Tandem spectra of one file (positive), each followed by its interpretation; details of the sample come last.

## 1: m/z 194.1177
'58.066': 18 "C3H8N+"
'107.049': 21 "C7H7O+ (loss of C4H9NO)"
'135.044': 67 "C8H7O2+ (loss of C3H9N)"
'194.118': 100 "C11H16NO2+ (precursor)"
Call: C11H16NO2+; most likely C11H16NO2 as [M]+. No structure assigned. Estimated probability 0.88. RT 241 s.
Possible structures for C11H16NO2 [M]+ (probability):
- (4-carboxyphenyl)methyl-trimethylazanium, C[N+](C)(C)Cc1ccc(C(=O)O)cc1 (52%)
- (3-carboxyphenyl)methyl-trimethylazanium, C[N+](C)(C)Cc1cccc(C(=O)O)c1 (6%)
- none of these (42%)

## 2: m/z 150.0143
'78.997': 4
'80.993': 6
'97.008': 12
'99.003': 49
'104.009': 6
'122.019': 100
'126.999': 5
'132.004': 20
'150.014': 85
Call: Precursor loses H2O to 132.004, CO to 122.019. RT 244 s.

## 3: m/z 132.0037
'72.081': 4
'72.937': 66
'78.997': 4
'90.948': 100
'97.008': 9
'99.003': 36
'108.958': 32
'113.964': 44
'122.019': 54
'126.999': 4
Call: Reads as inorganic or metal-containing ion. A better scan would help confirm this. Estimated probability 0.78. RT 251 s.

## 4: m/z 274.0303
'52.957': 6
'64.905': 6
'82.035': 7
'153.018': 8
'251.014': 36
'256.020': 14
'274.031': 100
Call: Reads as calcium adduct ion (CaC8H14N2O4S+). A better scan would help confirm this. Estimated probability 0.71. RT 263 s.

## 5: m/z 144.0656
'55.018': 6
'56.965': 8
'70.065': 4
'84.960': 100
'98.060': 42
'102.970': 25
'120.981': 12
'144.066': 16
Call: Ion formula C6H10NO3+; adduct and structure open. Some main peaks are unassigned, so the spectrum may be mixed. RT 264 s.

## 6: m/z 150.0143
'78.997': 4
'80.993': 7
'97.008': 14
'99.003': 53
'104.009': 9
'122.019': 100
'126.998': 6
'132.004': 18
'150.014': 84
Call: Precursor loses H2O to 132.004, CO to 122.019. RT 269 s.

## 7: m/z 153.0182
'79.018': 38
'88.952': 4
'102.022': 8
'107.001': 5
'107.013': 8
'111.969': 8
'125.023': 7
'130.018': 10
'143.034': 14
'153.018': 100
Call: Tentatively Gallic acid, O=C(O)c1cc(O)c(O)c(O)c1 (C7H6O5, [M+H-H2O]+). RT 272 s.

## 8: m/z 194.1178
'58.066': 14 "C3H8N+"
'107.049': 18 "C7H7O+ (loss of C4H9NO)"
'135.044': 57 "C8H7O2+ (loss of C3H9N)"
'194.118': 100 "C11H16NO2+ (precursor)"
Call: C11H16NO2+; most likely C11H16NO2 as [M]+. No structure assigned. Estimated probability 0.88. RT 274 s.
Possible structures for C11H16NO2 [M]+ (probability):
- (4-carboxyphenyl)methyl-trimethylazanium, C[N+](C)(C)Cc1ccc(C(=O)O)cc1 (52%)
- (3-carboxyphenyl)methyl-trimethylazanium, C[N+](C)(C)Cc1cccc(C(=O)O)c1 (6%)
- none of these (42%)

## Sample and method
Sample origin: Camellia sinensis
Mass spectrometer: Thermo Q-Exactive Focus
Factory: Guangdong Tea Imp.&Exp. Co. Ltd 1st Factory
Treatment: Lu-an lan tea
Material: dark tea leaves
Time: 3 years storage
Dataset: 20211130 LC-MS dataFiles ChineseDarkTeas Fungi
Keywords: Chinese dark teas, fungi
